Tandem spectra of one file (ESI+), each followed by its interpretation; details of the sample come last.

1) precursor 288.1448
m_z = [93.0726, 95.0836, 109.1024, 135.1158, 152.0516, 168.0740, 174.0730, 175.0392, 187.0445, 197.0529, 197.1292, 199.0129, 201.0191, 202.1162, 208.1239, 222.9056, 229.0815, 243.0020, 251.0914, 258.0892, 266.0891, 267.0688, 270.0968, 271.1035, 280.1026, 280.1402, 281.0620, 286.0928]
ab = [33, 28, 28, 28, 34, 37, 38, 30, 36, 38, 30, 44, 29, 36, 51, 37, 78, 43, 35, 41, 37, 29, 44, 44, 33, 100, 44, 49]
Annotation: Best ion formula, uncertain: C13H22NO6+. The call may need more than this one scan. Much of the strong signal is not assigned to this ion. RT = 158 s

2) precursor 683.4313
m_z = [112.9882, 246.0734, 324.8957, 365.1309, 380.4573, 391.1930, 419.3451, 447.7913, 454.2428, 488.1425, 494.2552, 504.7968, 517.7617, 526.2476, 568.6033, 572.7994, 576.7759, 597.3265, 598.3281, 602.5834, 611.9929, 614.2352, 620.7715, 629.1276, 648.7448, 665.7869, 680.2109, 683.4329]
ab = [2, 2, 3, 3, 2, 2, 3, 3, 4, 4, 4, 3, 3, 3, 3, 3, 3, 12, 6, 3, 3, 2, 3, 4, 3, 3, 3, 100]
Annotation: Composition C35H64NaO11+; not identified further. Another ion of the same compound would help confirm this. RT = 484 s

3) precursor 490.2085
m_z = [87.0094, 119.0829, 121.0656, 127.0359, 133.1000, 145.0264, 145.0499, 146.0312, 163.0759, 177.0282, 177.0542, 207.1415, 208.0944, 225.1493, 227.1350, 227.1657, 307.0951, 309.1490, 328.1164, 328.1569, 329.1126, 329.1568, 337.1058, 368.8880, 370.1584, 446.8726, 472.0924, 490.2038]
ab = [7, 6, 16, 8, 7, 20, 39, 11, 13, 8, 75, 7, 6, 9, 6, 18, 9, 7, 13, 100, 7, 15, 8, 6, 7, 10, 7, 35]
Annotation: Likely formula C25H31NO9 ([M+H]+, ion C25H32NO9+). This scan alone may not settle the call. Confidence 0.92. RT = 163 s.
Annotated peaks: 121.0656: C8H9O+; 133.1000: C10H13+; 145.0499: C6H9O4+; 163.0759: C10H11O2+; 177.0542: C10H9O3+; 225.1493: C13H21O3+; 227.1657: C13H23O3+; 309.1490: C20H21O3+; 328.1164: C18H18NO5+; 328.1569: C19H22NO4+; 329.1568: C16H25O7+; 490.2038: precursor

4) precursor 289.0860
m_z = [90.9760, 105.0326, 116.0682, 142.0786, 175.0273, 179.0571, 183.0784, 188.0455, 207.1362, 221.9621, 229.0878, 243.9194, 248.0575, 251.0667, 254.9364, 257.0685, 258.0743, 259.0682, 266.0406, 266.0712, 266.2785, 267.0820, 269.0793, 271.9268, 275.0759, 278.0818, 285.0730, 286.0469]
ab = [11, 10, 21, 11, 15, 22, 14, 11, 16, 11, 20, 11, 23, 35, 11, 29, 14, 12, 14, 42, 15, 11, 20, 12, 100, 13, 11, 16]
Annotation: Mass differences fit HF to 269.0793. RT = 330 s

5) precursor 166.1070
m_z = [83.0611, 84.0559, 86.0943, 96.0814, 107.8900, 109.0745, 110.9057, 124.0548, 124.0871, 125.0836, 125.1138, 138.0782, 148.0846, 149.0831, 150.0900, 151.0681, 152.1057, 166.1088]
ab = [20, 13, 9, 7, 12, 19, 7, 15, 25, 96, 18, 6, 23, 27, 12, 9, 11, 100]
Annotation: Best ion formula, uncertain: C7H12N5+. RT = 877 s

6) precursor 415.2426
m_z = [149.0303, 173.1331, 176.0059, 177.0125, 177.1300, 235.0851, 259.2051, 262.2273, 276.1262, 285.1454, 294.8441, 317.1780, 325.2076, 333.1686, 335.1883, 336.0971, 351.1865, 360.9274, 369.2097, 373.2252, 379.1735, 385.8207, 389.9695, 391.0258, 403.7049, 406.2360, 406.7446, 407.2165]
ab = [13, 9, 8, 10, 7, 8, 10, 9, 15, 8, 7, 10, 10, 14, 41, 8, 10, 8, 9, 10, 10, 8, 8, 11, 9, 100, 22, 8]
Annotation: Fragments with one fitting formula: 173.1331 C13H17+. RT = 629 s

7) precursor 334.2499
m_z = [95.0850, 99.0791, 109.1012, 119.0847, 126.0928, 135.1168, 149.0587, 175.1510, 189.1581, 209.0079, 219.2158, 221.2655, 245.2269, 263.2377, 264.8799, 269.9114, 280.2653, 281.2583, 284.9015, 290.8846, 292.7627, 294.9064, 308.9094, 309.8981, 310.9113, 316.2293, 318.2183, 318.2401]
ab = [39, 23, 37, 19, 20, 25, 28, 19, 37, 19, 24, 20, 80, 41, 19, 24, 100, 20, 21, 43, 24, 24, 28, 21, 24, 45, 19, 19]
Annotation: Fragments with one fitting formula: 135.1168 C10H15+, 109.1012 C8H13+. RT = 455 s

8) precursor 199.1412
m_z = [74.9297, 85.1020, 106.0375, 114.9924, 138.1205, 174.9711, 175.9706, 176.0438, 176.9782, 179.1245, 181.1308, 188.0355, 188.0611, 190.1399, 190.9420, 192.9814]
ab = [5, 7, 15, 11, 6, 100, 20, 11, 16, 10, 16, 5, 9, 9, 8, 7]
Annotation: Mass differences fit H2O to 181.1308. Fragments with one fitting formula: 85.1020 C6H13+. RT = 564 s

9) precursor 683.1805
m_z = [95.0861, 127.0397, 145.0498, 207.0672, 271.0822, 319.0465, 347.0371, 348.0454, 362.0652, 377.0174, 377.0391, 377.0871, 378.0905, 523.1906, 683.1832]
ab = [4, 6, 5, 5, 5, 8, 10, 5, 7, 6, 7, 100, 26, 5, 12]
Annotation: Likely formula C30H34O18 ([M+H]+, ion C30H35O18+). Confidence 0.90. RT = 179 s.
Annotated peaks: 95.0861: C7H11+; 127.0397: C6H7O3+; 145.0498: C6H9O4+; 271.0822: C12H15O7+; 319.0465: C15H11O8+; 347.0371: C16H11O9+; 377.0174: C9H13O16+; 377.0871: C18H17O9+; 683.1832: precursor

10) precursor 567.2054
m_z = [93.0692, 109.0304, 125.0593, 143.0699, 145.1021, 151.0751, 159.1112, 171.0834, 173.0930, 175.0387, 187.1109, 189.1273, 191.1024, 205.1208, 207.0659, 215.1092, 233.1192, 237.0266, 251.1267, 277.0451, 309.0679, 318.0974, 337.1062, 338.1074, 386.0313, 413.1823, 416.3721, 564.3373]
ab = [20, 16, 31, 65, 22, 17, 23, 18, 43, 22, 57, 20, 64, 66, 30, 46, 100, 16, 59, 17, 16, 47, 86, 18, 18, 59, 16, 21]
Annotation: Not annotated. RT = 219 s

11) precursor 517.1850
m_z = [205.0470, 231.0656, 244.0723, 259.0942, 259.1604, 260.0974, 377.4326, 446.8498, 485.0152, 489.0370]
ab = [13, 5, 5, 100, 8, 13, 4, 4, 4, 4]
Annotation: Best ion formula, uncertain: C30H29O8+. Confidence 0.84. RT = 368 s.
Annotated peaks: 231.0656: C13H11O4+; 259.0942: C15H15O4+

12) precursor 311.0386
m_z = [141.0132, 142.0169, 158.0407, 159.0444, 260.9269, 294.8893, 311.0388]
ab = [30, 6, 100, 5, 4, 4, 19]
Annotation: Likely Diflubenzuron, O=C(NC(=O)c1c(F)cccc1F)Nc1ccc(Cl)cc1 (C14H9ClF2N2O2, [M+H]+). Class: Benzene and substituted derivatives. Confidence 0.90. RT = 369 s.
Possible structures for C14H9ClF2N2O2 [M+H]+ (probability): Diflubenzuron, O=C(NC(=O)c1c(F)cccc1F)Nc1ccc(Cl)cc1, p=0.90; other, p=0.10

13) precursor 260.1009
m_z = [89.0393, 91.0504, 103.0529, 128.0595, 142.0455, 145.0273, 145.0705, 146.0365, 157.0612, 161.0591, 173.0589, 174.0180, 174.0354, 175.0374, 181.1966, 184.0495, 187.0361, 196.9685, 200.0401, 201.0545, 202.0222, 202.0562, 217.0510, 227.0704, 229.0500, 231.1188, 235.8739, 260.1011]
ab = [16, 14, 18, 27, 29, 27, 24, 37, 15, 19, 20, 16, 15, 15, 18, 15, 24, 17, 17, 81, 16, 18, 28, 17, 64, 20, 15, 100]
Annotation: Mass differences fit C5H8O4 to 128.0595. Fragments with one fitting formula: 89.0393 C7H5+. RT = 898 s

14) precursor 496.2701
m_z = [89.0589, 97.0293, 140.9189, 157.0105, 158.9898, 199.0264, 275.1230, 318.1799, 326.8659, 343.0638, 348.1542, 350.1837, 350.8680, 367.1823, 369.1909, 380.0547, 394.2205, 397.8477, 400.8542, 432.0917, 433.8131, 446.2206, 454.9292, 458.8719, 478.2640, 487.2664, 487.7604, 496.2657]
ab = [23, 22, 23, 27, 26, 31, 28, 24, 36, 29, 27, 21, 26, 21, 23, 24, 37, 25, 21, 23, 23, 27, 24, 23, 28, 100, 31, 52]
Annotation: Fragments with one fitting formula: 97.0293 C5H5O2+, 89.0589 C4H9O2+. Possible markers: 89.0589 (polyethylene glycol unit). RT = 574 s

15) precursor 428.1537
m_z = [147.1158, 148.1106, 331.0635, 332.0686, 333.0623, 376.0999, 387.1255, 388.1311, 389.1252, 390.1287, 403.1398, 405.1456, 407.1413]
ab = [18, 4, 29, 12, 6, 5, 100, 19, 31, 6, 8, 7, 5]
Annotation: Best ion formula, uncertain: C24H22N5OS+. Another ion of the same compound would help confirm this. Confidence 0.82. RT = 545 s.
Annotated peaks: 147.1158: C11H15+; 148.1106: C10H14N+; 331.0635: C18H11N4OS+ (C6H11N lost); 387.1255: C22H19N4OS+ (C2H3N lost)

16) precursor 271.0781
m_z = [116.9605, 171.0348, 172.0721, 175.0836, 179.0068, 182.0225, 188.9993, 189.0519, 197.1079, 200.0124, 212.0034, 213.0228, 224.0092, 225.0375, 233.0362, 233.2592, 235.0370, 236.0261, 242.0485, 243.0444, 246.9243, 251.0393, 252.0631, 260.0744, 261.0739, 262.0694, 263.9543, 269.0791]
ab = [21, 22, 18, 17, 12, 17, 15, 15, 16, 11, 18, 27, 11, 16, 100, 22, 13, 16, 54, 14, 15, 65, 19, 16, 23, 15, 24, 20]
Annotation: Mass differences fit C2H6O to 225.0375, C3H9N to 212.0034. RT = 315 s

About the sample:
Species: Citrus sinensis
MS platform: maXis 4G
Preparation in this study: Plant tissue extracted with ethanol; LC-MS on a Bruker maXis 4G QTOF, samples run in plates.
Genotype: rootstock: Sour Orange
Health: Non-Survivor
Hlb disease rating: 1
Material: Leaf
Strain: Parson Brown
Project: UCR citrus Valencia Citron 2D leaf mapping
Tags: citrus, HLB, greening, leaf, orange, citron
